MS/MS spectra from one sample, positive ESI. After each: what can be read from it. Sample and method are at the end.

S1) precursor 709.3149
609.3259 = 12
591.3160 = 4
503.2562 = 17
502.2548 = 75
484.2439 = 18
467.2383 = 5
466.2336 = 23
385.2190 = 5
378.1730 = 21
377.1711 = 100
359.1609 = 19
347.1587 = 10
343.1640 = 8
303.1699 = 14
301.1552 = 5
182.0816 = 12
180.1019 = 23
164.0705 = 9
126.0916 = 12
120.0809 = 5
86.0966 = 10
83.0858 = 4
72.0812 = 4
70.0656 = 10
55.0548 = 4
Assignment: Best ion formula, uncertain: C33H46N6NaO10+. This ion alone may not settle the call. (p = 0.67). RT 157 s.

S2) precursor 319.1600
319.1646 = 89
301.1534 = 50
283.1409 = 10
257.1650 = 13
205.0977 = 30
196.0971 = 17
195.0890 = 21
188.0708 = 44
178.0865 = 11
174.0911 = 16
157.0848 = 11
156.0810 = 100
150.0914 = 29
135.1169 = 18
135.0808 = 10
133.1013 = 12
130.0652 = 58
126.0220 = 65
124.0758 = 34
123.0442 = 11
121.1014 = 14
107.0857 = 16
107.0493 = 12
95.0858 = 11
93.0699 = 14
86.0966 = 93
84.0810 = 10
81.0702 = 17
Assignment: Small ions: 156.0810 C11H10N+, 130.0652 C9H8N+, 107.0857 C8H11+, 95.0858 C7H11+, 93.0699 C7H9+, 86.0966 C5H12N+, 84.0810 C5H10N+, 81.0702 C6H9+. Possible markers: 130.0652 (indole methylene), 86.0966 (leucine or isoleucine immonium). No formula scored well. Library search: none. RT 158 s.

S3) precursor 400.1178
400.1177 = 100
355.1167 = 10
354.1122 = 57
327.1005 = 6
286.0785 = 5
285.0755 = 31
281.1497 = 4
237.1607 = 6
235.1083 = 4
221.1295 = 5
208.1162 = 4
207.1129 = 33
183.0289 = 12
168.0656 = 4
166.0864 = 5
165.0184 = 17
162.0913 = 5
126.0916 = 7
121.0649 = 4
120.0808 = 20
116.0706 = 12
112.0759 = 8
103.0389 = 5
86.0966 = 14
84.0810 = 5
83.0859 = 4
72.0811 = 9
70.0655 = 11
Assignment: Precursor loses CH2O2 to 354.1122. Small ions: 120.0808 C8H10N+, 116.0706 C5H10NO2+, 103.0389 C4H7O3+, 86.0966 C5H12N+, 84.0810 C5H10N+, 83.0859 C6H11+, 72.0811 C4H10N+, 70.0655 C4H8N+. Possible markers: 120.0808 (phenylalanine immonium), 86.0966 (leucine or isoleucine immonium), 70.0655 (proline immonium). Formula candidates: C16H22N3O7S+ (95% of fragment height). The first would be C16H21N3O7S as [M+H]+. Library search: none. RT 158 s.

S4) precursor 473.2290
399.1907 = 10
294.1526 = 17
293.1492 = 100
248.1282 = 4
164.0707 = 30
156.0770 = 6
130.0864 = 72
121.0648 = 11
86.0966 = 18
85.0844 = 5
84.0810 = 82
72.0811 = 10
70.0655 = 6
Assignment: Small ions: 86.0966 C5H12N+, 84.0810 C5H10N+, 72.0811 C4H10N+, 70.0655 C4H8N+. Possible markers: 86.0966 (leucine or isoleucine immonium), 84.0810 (lysine or pipecolate immonium). No formula scored well. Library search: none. RT 158 s.

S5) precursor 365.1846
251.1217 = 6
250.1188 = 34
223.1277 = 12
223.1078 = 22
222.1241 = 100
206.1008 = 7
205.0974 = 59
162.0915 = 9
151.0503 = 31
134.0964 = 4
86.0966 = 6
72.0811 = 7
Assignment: Best ion formula, uncertain: C17H25N4O5+. Likely class: Carboxylic acids and derivatives. (p = 0.70). RT 158 s.

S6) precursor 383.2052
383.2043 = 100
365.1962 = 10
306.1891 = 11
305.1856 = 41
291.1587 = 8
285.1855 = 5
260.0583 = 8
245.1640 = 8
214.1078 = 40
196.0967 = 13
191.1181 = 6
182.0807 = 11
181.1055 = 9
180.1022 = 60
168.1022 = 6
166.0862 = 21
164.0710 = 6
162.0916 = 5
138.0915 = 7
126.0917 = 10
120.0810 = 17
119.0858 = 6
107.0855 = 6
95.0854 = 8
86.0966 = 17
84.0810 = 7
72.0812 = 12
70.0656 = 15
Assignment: Precursor loses H2O to 365.1962. Small ions: 126.0917 C7H12NO+, 120.0810 C8H10N+, 107.0855 C8H11+, 95.0854 C7H11+, 86.0966 C5H12N+, 84.0810 C5H10N+, 72.0812 C4H10N+, 70.0656 C4H8N+. Possible markers: 120.0810 (phenylalanine immonium), 86.0966 (leucine or isoleucine immonium), 70.0656 (proline immonium). Formula candidates: C14H32N4O6P+ (96% of fragment height). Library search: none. RT 158 s.

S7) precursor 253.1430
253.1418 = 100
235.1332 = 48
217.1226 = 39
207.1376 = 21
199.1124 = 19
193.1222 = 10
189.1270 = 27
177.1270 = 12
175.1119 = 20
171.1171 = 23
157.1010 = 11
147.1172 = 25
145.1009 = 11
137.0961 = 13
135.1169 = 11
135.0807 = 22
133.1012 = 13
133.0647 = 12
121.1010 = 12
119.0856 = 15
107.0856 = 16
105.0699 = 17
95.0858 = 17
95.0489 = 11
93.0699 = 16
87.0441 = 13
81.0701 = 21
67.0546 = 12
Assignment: Precursor loses H2O to 235.1332, 2 H2O to 217.1226, CH2O2 to 207.1376, CH2O2 + H2O to 189.1270. Small ions: 147.1172 C11H15+, 133.1012 C10H13+, 119.0856 C9H11+, 107.0856 C8H11+, 105.0699 C8H9+, 95.0858 C7H11+, 93.0699 C7H9+, 81.0701 C6H9+. No formula scored well. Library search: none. RT 158 s.

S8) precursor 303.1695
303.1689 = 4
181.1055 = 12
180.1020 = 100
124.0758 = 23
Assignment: Best ion formula, uncertain: C17H23N2O3+. (p = 0.53). RT 159 s.

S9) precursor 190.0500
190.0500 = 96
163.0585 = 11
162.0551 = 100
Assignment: Precursor loses CO to 162.0551. [M+H]+ of C10H7NO3; best candidate, uncertain: Kynurenic acid, O=C(O)c1cc(=O)c2ccccc2[nH]1. (p = 0.65). RT 159 s.
Chance of each structure for C10H7NO3 [M+H]+: 0.65 Kynurenic acid, O=C(O)c1cc(=O)c2ccccc2[nH]1; 0.05 8-hydroxy-2-quinolinecarboxylic acid, O=C(O)c1ccc2cccc(O)c2n1; 0.30 none of these

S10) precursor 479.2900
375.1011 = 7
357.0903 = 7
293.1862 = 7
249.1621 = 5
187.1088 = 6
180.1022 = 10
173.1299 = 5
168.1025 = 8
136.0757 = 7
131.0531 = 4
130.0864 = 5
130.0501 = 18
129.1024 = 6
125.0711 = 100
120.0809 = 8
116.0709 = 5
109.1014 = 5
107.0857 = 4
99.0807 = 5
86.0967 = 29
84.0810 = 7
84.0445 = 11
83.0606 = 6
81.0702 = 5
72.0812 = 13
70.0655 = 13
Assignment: Small ions: 130.0501 C5H8NO3+, 120.0809 C8H10N+, 86.0967 C5H12N+, 84.0810 C5H10N+, 84.0445 C4H6NO+, 83.0606 C4H7N2+, 72.0812 C4H10N+, 70.0655 C4H8N+. Possible markers: 86.0967 (leucine or isoleucine immonium). Formula candidates: C29H39N2O4+ (92% of fragment height). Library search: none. RT 159 s.

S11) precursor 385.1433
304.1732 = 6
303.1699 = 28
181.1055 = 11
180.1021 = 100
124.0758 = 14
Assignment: Formula candidates: C17H25N2O6S+ (88% of fragment height). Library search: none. RT 160 s.

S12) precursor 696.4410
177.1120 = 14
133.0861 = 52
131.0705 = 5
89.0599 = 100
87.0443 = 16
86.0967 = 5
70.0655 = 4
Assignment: Likely HO-PEG15-OH, OCCOCCOCCOCCOCCOCCOCCOCCOCCOCCOCCOCCOCCOCCOCCO (C30H62O16, [M+NH4]+). Likely class: Organooxygen compounds. (p = 0.89). RT 160 s.
Chance of each structure for C30H62O16 [M+NH4]+: 0.89 HO-PEG15-OH, OCCOCCOCCOCCOCCOCCOCCOCCOCCOCCOCCOCCOCCOCCOCCO; 0.11 none of these

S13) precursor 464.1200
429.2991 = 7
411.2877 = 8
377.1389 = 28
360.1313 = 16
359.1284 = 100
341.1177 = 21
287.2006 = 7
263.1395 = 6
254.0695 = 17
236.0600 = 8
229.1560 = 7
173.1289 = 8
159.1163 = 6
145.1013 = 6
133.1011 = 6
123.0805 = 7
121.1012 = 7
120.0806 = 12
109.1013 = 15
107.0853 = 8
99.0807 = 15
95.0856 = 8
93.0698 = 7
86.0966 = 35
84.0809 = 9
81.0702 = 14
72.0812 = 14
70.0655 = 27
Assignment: Small ions: 120.0806 C8H10N+, 109.1013 C8H13+, 95.0856 C7H11+, 86.0966 C5H12N+, 84.0809 C5H10N+, 81.0702 C6H9+, 72.0812 C4H10N+, 70.0655 C4H8N+. Possible markers: 86.0966 (leucine or isoleucine immonium), 70.0655 (proline immonium). No formula scored well. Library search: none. RT 161 s.

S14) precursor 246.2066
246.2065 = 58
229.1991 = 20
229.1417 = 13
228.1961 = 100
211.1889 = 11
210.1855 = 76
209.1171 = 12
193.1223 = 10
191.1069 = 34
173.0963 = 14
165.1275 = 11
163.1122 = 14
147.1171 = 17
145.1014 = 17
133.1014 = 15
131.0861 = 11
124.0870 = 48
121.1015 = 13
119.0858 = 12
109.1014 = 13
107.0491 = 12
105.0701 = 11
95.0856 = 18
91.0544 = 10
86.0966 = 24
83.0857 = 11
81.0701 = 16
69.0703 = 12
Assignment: Precursor loses H2O to 228.1961, 2 H2O to 210.1855. Likely formula C13H27NO3 ([M+H]+, ion C13H28NO3+). (p = 0.89). RT 161 s.

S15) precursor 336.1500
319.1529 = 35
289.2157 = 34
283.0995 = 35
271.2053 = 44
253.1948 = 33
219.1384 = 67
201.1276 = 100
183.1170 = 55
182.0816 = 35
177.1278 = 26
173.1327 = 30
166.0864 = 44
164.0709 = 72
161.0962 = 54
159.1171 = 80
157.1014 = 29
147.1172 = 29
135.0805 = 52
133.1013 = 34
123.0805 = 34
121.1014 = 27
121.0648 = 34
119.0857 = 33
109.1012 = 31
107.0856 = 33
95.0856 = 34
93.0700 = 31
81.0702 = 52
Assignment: Small ions: 157.1014 C12H13+, 133.1013 C10H13+, 119.0857 C9H11+, 109.1012 C8H13+, 107.0856 C8H11+, 95.0856 C7H11+, 93.0700 C7H9+, 81.0702 C6H9+. No formula scored well. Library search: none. RT 162 s.

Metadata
Source: Rattus norvegicus
Acquired on: Q Exactive
Preparation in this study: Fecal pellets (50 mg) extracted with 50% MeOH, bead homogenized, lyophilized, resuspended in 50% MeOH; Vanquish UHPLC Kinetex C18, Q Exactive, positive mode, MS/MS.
Material: feces
Study: ONR RatStudy
Keywords: Sleep Deprivation
Repository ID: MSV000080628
